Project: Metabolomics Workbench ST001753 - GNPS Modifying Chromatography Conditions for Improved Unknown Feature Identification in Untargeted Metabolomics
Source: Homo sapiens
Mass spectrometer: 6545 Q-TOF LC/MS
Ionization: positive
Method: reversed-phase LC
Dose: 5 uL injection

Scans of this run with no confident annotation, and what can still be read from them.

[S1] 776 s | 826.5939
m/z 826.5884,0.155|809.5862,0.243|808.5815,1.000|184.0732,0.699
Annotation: Losses from the precursor: H2O to 808.5815. Ion C46H85NO9P+, likely [M+H]+ of C46H84NO9P; structure open. Likely class: Glycerophospholipids.

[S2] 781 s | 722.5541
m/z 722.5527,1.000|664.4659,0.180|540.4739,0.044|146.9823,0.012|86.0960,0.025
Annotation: Composition C40H77NNaO8+; not identified further. This ion alone may not settle the call.

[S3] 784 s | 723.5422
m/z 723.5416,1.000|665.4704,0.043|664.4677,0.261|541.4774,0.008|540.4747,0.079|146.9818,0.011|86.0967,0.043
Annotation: Losses from the precursor: C3H9N to 664.4677. Tentatively the lipid SM 34:2;O2 (C39H77N2O6P, [M+Na]+).

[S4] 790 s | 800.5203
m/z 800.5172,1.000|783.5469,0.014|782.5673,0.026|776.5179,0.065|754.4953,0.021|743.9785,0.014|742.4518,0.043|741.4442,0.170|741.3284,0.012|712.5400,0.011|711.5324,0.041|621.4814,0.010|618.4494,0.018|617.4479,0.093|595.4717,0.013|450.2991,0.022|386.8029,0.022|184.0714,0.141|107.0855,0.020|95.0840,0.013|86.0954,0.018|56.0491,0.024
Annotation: Losses from the precursor: C3H9N to 741.4442. Ion C44H76NNaO8P+, likely [M+Na]+ of C44H76NO8P; structure open. Likely class: Glycerophospholipids.

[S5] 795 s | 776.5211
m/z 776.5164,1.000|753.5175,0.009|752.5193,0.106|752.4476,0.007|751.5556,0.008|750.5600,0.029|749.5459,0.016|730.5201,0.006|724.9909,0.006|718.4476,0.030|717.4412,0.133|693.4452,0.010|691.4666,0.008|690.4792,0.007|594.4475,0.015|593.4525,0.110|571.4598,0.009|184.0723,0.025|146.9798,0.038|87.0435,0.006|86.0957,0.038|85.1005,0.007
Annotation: Composition C42H76NNaO8P+; not identified further.

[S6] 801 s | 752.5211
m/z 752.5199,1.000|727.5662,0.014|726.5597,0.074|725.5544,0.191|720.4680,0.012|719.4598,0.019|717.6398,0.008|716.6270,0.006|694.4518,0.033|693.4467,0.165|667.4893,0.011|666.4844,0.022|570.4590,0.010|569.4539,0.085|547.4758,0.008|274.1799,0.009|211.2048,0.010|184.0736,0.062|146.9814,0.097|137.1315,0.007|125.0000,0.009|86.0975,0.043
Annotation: Losses from the precursor: C3H9N to 693.4467. Composition C40H76NNaO8P+; not identified further.

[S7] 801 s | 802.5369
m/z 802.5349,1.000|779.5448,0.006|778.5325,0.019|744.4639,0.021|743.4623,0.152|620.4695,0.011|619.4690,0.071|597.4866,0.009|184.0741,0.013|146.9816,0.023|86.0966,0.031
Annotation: Losses from the precursor: C3H9N to 743.4623. Ion C44H78NNaO8P+, likely [M+Na]+ of C44H78NO8P; structure open.

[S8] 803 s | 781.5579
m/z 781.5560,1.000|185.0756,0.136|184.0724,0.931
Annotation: [M+H]+ of PC 36:5, C44H78NO8P. The selected precursor is its M+1 isotope peak.
